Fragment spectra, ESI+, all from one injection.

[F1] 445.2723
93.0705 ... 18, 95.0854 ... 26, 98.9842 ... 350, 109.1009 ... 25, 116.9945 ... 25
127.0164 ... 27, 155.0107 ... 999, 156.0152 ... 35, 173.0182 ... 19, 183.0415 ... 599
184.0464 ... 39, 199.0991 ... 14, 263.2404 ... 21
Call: Ion formula probably C23H42O6P+. This ion alone may not settle the call. Estimated probability 0.77. Eluted at 7.5 min.
Peak assignments: 98.9842 H4O4P+; 155.0107 C3H8O5P+; 183.0415 C5H12O5P+

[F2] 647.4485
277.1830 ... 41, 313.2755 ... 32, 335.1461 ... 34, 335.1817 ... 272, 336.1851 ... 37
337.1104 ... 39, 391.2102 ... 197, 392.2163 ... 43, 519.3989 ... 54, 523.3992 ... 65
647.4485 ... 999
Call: Ion C36H64NaO8+, likely [M+Na]+ of C36H64O8; structure open. Estimated probability 0.78. Eluted at 9.8 min.
Peak assignments: 335.1461 C16H24NaO6+; 335.1817 C17H28NaO5+; 391.2102 C20H32NaO6+; 647.4485 C36H64NaO8+ (precursor)

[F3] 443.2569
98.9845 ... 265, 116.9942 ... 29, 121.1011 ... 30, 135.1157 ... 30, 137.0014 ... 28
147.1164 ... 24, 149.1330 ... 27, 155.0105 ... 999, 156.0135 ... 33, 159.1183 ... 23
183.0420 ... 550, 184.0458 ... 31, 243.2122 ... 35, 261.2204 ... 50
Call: Ion formula probably C23H40O6P+. This ion alone may not settle the call. Estimated probability 0.62. Eluted at 7.1 min.
Peak assignments: 98.9845 H4O4P+; 155.0105 C3H8O5P+; 183.0420 C5H12O5P+; 261.2204 C18H29O+

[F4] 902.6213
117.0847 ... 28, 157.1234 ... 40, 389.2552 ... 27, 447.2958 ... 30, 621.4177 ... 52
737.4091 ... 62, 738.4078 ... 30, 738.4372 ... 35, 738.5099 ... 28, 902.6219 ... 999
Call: Ion formula probably C48H88NO14+. Eluted at 11.0 min.

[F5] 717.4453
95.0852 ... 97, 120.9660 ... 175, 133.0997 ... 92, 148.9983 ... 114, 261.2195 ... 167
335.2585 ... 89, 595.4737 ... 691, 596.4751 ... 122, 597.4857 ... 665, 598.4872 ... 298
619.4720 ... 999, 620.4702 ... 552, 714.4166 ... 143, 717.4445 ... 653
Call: Tentatively the lipid PA 36:5 (C39H67O8P, [M+Na]+). Eluted at 13.0 min.

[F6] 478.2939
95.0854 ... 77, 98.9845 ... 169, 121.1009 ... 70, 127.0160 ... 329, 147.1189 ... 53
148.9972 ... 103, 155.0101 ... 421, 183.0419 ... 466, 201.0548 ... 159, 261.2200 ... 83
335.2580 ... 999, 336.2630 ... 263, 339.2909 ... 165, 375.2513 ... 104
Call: Tentatively CCC=CCC=CCC=CCCCCCCCC(=O)OCC(O)COP(=O)(O)OCC or a related isomer (C23H41O7P, [M+NH4]+). Estimated probability 0.56. Eluted at 7.1 min.
Peak assignments: 95.0854 C7H11+; 98.9845 H4O4P+; 121.1009 C9H13+; 127.0160 C2H8O4P+; 155.0101 C3H8O5P+; 183.0419 C5H12O5P+; 201.0548 C12H9O3+; 261.2200 C18H29O+; 335.2580 C21H35O3+; 375.2513 C23H35O4+
Chance of each structure for C23H41O7P [M+NH4]+: CCC=CCC=CCC=CCCCCCCCC(=O)OCC(O)COP(=O)(O)OCC: 0.56; other: 0.44

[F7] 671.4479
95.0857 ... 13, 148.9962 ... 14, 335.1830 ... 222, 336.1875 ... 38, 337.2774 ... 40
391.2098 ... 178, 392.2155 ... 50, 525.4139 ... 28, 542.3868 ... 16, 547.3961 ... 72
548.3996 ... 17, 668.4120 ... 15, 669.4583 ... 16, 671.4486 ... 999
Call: Ion formula probably C38H64NaO8+. Estimated probability 0.66. Eluted at 9.5 min.
Peak assignments: 95.0857 C7H11+; 335.1830 C17H28NaO5+; 547.3961 C31H56NaO6+; 671.4486 C38H64NaO8+ (precursor)

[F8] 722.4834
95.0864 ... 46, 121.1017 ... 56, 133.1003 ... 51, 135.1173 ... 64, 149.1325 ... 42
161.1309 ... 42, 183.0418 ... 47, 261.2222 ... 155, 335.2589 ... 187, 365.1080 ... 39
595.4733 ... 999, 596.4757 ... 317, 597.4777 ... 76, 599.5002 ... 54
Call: Ion formula probably C39H71NaO8P+. What was isolated is the M+1 isotope of that ion. Eluted at 13.1 min.

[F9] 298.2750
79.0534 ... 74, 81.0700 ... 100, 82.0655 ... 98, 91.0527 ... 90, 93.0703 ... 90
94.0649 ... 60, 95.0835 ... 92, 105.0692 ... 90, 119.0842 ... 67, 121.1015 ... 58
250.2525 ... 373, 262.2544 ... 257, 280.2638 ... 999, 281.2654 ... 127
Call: Ion C18H36NO2+, likely [M+H]+ of C18H35NO2; structure open. Estimated probability 0.97. Eluted at 6.4 min.
Peak assignments: 79.0534 C6H7+; 81.0700 C6H9+; 82.0655 C5H8N+; 93.0703 C7H9+; 94.0649 C6H8N+; 105.0692 C8H9+; 121.1015 C9H13+; 250.2525 C17H32N+; 280.2638 C18H34NO+

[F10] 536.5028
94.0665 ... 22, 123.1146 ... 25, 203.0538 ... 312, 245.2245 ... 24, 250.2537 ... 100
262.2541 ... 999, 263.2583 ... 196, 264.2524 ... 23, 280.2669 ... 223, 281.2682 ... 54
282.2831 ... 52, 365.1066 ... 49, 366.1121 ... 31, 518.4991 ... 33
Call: Ion formula probably C34H66NO3+. A better scan would help confirm this. Eluted at 11.0 min.

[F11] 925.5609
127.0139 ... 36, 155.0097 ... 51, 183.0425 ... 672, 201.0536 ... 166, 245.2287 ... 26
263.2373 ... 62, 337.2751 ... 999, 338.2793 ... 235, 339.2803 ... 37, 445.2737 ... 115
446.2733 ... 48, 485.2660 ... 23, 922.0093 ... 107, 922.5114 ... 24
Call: Ion C46H87O14P2+, likely [2M+H]+ of C23H43O7P; structure open. This ion alone may not settle the call. Estimated probability 0.74. Eluted at 7.6 min.
Peak assignments: 155.0097 C3H8O5P+; 183.0425 C5H12O5P+; 201.0536 C12H9O3+; 263.2373 C18H31O+; 337.2751 C21H37O3+; 445.2737 C30H37O3+

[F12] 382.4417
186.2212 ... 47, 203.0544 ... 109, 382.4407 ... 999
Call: Ion formula probably C26H56N+. Eluted at 9.5 min.

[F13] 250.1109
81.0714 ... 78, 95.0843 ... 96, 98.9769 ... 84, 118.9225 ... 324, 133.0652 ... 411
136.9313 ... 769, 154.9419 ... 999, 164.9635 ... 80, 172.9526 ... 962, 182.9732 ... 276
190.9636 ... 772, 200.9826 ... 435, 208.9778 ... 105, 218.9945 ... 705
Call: Formula: undetermined. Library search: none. Eluted at 7.1 min.

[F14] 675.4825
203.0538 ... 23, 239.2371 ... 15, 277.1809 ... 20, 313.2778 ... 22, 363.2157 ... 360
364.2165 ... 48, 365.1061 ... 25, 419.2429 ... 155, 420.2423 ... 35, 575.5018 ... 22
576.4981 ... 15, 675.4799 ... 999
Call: Ion C38H68NaO8+, likely [M+Na]+ of C38H68O8; structure open. Estimated probability 0.88. Eluted at 10.5 min.
Peak assignments: 239.2371 C16H31O+; 277.1809 C17H25O3+; 675.4799 C38H68NaO8+ (precursor)

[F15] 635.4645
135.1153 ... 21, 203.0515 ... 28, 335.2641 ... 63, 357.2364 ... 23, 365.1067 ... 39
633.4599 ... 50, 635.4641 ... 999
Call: Ion formula probably C39H64NaO5+. A better scan would help confirm this. Eluted at 10.9 min.

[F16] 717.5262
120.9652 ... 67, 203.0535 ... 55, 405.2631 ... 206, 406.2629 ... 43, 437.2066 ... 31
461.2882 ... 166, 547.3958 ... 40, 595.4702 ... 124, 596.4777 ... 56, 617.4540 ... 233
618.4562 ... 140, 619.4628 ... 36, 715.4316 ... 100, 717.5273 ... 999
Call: Ion formula probably C39H75NO8P+. What was isolated is the M+1 isotope of that ion. Estimated probability 0.63. Eluted at 11.1 min.

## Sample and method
Source given for the study: food metagenome
MS platform: maXis
Preparation in this study: Food samples extracted following Global FoodOmics protocol; analysed by untargeted LC-MS/MS on a maXis qTOF instrument; injection volume and dilution vary.
Method: dilution 1x
Material: Cantelope
Project: GFOP - subsets - Qemistree
